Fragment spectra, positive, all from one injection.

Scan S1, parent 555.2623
(87.044,28) = C4H7O2+
(89.060,73) = C4H9O2+
(103.039,14)
(125.000,13)
(133.086,27)
(185.092,14)
(393.209,401) = C16H34NaO9+
(394.213,35)
(555.262,999) = C22H44NaO14+ precursor
Interpretation: Likely formula C22H44O14 ([M+Na]+, ion C22H44NaO14+). Estimated probability 0.75. tR 137 s.
Structure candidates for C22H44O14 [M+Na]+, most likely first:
  OCCOCCOCCOCCOCCOCCOCCOCCOC1OC(CO)C(O)C(O)C1O (in silico): 18%
  other: 82%

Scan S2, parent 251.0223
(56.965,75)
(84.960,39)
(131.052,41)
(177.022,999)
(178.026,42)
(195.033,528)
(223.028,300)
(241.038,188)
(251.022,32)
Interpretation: Reads as calcium adduct ion (CaC10H11O5+). Estimated probability 0.95. tR 139 s.

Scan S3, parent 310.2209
(73.029,37) = C3H5O2+
(81.034,13) = C5H5O+
(87.044,17) = C4H7O2+
(89.060,275) = C4H9O2+
(99.044,74) = C5H7O2+
(103.039,31) = C4H7O3+
(116.986,13)
(133.086,107)
(177.112,62) = C8H17O4+
(268.921,14)
(283.176,24)
(286.930,60)
(292.166,24)
(310.222,999) = C14H32NO6+ precursor
Interpretation: Tentative composition C14H32NO6+. This scan alone may not settle the call. Estimated probability 0.58. tR 129 s.

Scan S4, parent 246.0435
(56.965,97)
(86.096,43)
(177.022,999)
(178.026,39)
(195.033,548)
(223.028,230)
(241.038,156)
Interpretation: Reads as calcium adduct ion (CaC11H12NO3+). Estimated probability 0.63. tR 140 s.

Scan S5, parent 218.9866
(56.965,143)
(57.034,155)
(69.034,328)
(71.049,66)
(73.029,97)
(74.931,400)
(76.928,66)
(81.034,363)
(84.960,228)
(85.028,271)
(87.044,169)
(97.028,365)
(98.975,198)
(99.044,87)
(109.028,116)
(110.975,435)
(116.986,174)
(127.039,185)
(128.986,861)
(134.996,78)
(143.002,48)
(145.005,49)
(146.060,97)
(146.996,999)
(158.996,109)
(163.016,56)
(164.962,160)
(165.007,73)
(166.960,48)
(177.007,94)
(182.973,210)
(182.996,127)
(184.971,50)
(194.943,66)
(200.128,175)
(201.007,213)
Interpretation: No confident formula. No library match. tR 133 s.

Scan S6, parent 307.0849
(65.039,36) = C5H5+
(70.065,31) = C4H8N+
(73.029,30) = C3H5O2+
(87.044,46) = C4H7O2+
(93.033,56) = C6H5O+
(95.060,16)
(96.044,14)
(108.044,25) = C6H6NO+
(116.070,24) = C5H10NO2+
(120.044,83) = C7H6NO+
(122.071,40) = C6H8N3+
(123.079,123) = C6H9N3+•
(124.087,355) = C6H10N3+
(136.039,112) = C7H6NO2+
(138.055,40) = C7H8NO2+
(148.050,99) = C7H6N3O+
(184.006,233) = C7H6NO3S+
(186.033,13)
(204.044,416) = C6H10N3O3S+
(205.047,13)
(213.114,14)
(241.108,158) = C13H13N4O+ loss of H2O2S
(307.085,999) = C13H15N4O3S+ precursor
Interpretation: Likely Cc1cc(C)nc(NS(=O)(=O)c2ccc(NC=O)cc2)n1 (C13H14N4O3S, [M+H]+). Estimated probability 0.73. tR 139 s.
Structure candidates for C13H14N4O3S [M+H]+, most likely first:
  Cc1cc(C)nc(NS(=O)(=O)c2ccc(NC=O)cc2)n1: 73%
  other: 27%

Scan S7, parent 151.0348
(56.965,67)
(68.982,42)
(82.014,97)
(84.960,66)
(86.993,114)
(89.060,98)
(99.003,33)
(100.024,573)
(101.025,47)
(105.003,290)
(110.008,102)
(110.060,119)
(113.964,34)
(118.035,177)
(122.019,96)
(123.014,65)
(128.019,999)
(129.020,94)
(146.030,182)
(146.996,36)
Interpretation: Reads as magnesium adduct ion (MgC5H7N2O2+). This scan alone may not settle the call. Estimated probability 0.75. tR 136 s.

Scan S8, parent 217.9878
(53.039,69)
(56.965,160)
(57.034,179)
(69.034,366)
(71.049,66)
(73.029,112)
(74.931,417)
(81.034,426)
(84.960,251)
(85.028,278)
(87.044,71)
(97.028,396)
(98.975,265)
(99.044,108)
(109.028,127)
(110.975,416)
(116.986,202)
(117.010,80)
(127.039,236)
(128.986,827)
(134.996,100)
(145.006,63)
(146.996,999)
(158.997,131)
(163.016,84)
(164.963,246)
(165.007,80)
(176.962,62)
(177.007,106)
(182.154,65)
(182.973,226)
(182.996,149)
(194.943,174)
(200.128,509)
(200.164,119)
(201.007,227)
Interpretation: No confident formula. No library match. tR 133 s.

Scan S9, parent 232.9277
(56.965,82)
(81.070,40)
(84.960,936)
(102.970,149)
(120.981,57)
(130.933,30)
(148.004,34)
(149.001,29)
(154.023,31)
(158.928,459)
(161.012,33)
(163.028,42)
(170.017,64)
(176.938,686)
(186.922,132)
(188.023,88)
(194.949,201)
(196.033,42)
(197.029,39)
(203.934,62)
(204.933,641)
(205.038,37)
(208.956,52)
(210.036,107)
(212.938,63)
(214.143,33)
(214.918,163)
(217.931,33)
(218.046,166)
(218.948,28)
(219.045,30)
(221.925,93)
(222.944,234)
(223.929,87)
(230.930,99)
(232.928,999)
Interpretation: Likely inorganic or metal-containing ion. Estimated probability 0.80. tR 128 s.

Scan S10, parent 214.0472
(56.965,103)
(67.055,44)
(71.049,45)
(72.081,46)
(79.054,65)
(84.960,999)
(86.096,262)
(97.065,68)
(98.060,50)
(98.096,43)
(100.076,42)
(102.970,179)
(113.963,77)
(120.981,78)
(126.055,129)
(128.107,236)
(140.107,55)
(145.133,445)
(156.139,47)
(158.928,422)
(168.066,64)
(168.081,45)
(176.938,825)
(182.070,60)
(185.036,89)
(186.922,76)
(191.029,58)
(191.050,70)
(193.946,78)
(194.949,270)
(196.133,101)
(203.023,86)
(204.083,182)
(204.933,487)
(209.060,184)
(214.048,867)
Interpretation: Tentative composition C10H9NNaO3+. This ion alone may not settle the call. Much of the strong signal is not assigned to this ion. tR 132 s.

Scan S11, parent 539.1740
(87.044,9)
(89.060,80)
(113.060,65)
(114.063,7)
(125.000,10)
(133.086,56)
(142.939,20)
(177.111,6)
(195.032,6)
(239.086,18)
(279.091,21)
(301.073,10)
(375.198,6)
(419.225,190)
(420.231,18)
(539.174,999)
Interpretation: By mass alone: 113.060 C6H9O2+, 89.060 C4H9O2+. No confident formula. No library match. tR 136 s.

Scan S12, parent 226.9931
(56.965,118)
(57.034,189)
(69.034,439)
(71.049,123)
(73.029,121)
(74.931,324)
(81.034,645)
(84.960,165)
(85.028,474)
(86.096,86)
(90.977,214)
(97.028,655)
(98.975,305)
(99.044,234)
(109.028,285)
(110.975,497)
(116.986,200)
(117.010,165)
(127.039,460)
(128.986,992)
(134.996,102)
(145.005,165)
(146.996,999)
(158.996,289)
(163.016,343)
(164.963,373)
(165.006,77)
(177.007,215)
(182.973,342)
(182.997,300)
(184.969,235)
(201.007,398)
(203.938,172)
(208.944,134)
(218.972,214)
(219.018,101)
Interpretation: No confident formula. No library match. tR 131 s.

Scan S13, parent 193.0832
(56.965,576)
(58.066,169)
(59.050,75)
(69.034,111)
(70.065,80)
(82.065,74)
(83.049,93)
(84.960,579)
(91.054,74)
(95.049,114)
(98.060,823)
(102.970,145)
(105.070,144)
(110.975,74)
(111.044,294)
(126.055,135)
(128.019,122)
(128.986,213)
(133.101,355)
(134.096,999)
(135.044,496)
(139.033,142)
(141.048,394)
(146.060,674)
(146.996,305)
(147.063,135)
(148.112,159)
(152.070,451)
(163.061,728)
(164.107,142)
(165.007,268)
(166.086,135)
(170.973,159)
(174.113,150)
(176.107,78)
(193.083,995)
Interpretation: Tentative composition C9H14NaO3+. This ion alone may not settle the call. Much of the strong signal is not assigned to this ion. tR 128 s.

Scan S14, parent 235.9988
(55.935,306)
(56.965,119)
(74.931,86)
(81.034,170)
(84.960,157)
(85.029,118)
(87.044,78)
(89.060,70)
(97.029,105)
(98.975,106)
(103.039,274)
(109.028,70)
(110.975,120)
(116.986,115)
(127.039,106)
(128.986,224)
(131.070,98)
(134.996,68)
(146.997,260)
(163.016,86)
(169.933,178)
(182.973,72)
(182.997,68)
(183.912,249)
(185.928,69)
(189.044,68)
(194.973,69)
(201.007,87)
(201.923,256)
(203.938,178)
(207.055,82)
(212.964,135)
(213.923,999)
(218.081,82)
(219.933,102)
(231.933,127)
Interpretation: Likely inorganic or metal-containing ion. Estimated probability 0.80. tR 133 s.

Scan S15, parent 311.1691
(73.029,761) = C3H5O2+
(87.044,82) = C4H7O2+
(89.060,999) = C4H9O2+
(133.086,439)
(177.112,82) = C8H17O4+
(283.174,65) = C12H27O7+ loss of CO
Interpretation: Likely O=COCCOCCOCCOCCOCCOCCO (C13H26O8, [M+H]+). Estimated probability 0.71. tR 139 s.
Structure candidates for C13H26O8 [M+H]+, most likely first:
  O=COCCOCCOCCOCCOCCOCCO: 71%
  O=C(O)CCOCCOCCOCCOCCOCCO: 3%
  other: 26%

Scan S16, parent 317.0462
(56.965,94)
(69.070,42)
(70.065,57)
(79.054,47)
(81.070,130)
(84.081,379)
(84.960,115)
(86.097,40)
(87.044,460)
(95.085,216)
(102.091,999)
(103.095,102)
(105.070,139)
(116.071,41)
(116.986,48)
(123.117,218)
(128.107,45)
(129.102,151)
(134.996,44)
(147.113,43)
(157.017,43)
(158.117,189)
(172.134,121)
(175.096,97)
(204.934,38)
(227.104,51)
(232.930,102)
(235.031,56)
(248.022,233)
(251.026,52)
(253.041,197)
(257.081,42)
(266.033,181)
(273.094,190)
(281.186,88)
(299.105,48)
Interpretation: By mass alone: 105.070 C8H9+, 102.091 C5H12NO+, 95.085 C7H11+, 87.044 C4H7O2+, 84.081 C5H10N+, 81.070 C6H9+, 70.065 C4H8N+. No confident formula. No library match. tR 137 s.

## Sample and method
Source: Homo sapiens
Instrument: Q Exactive
Study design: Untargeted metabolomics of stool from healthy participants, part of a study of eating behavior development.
Run details: extract: ethanol-water (9:1); method: C18 RP-UHPLC, Q Exactive, positive mode; clinical group: healthy; material: stool
Dataset: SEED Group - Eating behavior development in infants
Tags: Metabolomics
